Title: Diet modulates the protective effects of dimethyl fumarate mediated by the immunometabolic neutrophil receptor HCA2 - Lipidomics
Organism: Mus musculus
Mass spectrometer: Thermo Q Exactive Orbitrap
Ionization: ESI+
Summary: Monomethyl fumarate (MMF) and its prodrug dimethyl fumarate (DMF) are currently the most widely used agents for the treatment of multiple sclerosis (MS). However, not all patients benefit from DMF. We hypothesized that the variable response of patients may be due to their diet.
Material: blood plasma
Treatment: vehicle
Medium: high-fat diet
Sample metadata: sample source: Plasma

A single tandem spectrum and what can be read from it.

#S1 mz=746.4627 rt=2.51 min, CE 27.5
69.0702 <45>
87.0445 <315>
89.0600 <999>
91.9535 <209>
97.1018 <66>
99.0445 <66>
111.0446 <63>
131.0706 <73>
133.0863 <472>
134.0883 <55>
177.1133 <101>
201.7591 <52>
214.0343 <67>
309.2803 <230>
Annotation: Small ions: 97.1018 C7H13+, 89.0600 C4H9O2+, 87.0445 C4H7O2+. Often a marker: 89.0600 (polyethylene glycol unit); isomers are possible.
